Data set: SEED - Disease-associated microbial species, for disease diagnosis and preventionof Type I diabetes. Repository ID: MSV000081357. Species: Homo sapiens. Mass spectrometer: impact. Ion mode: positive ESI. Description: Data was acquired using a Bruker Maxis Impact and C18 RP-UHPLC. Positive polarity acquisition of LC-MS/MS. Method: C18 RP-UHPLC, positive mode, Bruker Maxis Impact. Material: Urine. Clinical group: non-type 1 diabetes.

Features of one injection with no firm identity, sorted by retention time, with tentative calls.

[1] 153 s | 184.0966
vs (over 50%): 81.071 [C6H9+]; 109.065 [C7H9O+ (C2H5NO2 lost)]. s (15 to 50%): 79.054 [C6H7+]; 84.960; 142.016; 160.028. m (4 to 15%): 96.042; 98.986; 102.970; 105.045; 116.997; 124.006; 126.087; 135.041; 156.974; 174.984; 175.986; 176.980.
Identity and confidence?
Best ion formula, uncertain: C9H14NO3+. This spectrum alone may not be enough to confirm it.

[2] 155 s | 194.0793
vs (over 50%): 146.060 [C9H8NO+ (CH4O2 lost)]. s (15 to 50%): 105.035; 121.029 [C7H5O2+ (C3H7NO lost)]; 128.049 [C9H6N+ (CH6O3 lost)]; 132.044 [C8H6NO+ (C2H6O2 lost)]. m (4 to 15%): 91.054 [C7H7+]; 118.064; 129.049; 130.065 [C9H8N+ (CH2O2 + H2O lost)]; 135.045 [C8H7O2+ (C2H5NO lost)]; 147.062; 160.028. w (up to 4%): 77.036; 107.049; 113.991; 117.057; 124.009; 142.017.
What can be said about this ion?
Likely formula C10H11NO3 ([M+H]+, ion C10H12NO3+).
Possible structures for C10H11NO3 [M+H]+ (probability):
Betamipron, O=C(O)CCNC(=O)c1ccccc1, p=0.22
2-amino-4-oxo-4-phenylbutanoic acid, NC(CC(=O)c1ccccc1)C(=O)O, p=0.10
none of these, p=0.68

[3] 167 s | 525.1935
vs (over 50%): 216.087; 300.109 [C14H14N5O3+]; 393.151 [C16H21N6O6+]. s (15 to 50%): 240.089; 301.111; 361.125. m (4 to 15%): 204.088 [C9H10N5O+]; 217.094 [C7H13N4O4+]; 230.104 [C11H12N5O+]; 246.103 [C16H12N3+]; 258.096 [C11H16NO6+]; 268.085; 271.061; 272.117 [C18H14N3+]; 315.119; 333.131; 337.102 [C15H17N2O7+]; 343.119; 347.165; 362.129; 375.142 [C16H19N6O5+]; 394.152; 403.077 [C18H15N2O9+]. w (up to 4%): 241.087; 297.069; 309.049; 311.093.
Annotation?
Tentatively COC(=O)NC(C(=O)OC)C(O)Cc1c(C)nc2n(C)c3c(ncn3C3OC(CO)C(O)C3O)c(=O)n12 (C21H28N6O10, [M+H]+).
Possible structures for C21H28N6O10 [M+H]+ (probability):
COC(=O)NC(C(=O)OC)C(O)Cc1c(C)nc2n(C)c3c(ncn3C3OC(CO)C(O)C3O)c(=O)n12, p=0.56
none of these, p=0.44

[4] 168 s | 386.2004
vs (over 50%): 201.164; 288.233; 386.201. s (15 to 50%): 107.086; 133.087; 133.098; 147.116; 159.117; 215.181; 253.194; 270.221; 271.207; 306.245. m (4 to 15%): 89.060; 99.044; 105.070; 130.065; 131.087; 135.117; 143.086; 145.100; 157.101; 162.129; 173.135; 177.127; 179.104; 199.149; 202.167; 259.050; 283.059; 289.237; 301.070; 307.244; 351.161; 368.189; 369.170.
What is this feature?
Losses from the precursor: H2O to 368.189. Small ions: 159.117 C12H15+, 157.101 C12H13+, 135.117 C10H15+, 130.065 C9H8N+, 107.086 C8H11+, 105.070 C8H9+, 99.044 C5H7O2+, 89.060 C4H9O2+. No confident formula. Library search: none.

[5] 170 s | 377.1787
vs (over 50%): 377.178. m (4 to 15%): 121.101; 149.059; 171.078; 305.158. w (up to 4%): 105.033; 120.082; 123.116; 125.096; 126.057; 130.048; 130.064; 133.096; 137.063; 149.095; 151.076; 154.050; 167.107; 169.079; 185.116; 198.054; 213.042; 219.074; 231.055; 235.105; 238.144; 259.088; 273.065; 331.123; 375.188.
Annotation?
Small ions: 154.050 C7H8NO3+, 130.064 C9H8N+, 123.116 C9H15+, 121.101 C9H13+. No confident formula. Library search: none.

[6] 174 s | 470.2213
vs (over 50%): 331.190 [C20H27O4+]. s (15 to 50%): 295.169 [C20H23O2+]; 332.193; 452.211 [C23H34NO6S+ (H2O lost)]. m (4 to 15%): 122.028 [C3H8NO2S+]; 132.010 [C4H6NO2S+]; 199.148 [C15H19+]; 217.158 [C15H21O+]; 229.127; 249.161; 255.063; 255.139 [C17H19O2+]; 259.087; 267.137; 267.175 [C19H23O+]; 313.180 [C20H25O3+]; 381.176; 434.202; 453.212; 470.219 [C23H36NO7S+ precursor]. w (up to 4%): 130.065; 147.079; 159.116; 255.176; 273.064; 277.156; 283.167; 285.187; 296.173; 333.199; 349.201; 435.201.
Annotation?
Likely formula C23H35NO7S ([M+H]+, ion C23H36NO7S+).

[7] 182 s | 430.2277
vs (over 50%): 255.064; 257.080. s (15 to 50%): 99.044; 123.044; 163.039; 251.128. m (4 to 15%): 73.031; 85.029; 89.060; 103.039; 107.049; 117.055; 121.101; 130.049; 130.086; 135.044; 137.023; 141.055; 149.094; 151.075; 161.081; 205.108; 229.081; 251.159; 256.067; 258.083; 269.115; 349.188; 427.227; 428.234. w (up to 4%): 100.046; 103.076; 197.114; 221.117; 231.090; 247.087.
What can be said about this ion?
Small ions: 121.101 C9H13+, 103.039 C4H7O3+, 85.029 C4H5O2+. No confident formula. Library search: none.

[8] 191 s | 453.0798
vs (over 50%): 277.047 [C15H10NaO4+]. s (15 to 50%): 195.077; 255.062 [C13H12NaO4+]; 257.080 [C13H14NaO4+]; 273.064; 278.051; 453.080 [C21H18NaO10+ precursor]. m (4 to 15%): 123.045 [C7H7O2+]; 125.069; 141.019 [C6H5O4+]; 163.038 [C9H7O3+]; 237.044; 256.068; 258.086; 275.082; 279.061; 280.188; 329.030 [C16H9O8+]; 450.204; 451.254. w (up to 4%): 137.061; 451.202.
Identity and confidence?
Best ion formula, uncertain: C21H18NaO10+.
Possible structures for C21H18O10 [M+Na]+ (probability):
O=C(O)C1OC(Oc2cc(O)c3c(=O)cc(-c4ccccc4)oc3c2)C(O)C(O)C1O, p=0.04
Daidzein 4'-O-glucuronide, O=C(O)C1OC(Oc2ccc(-c3coc4cc(O)ccc4c3=O)cc2)C(O)C(O)C1O, p=0.04
daidzein-7-o-glucuronide, O=C(O)C1OC(Oc2ccc3c(=O)c(-c4ccc(O)cc4)coc3c2)C(O)C(O)C1O, p=0.03
none of these, p=0.89
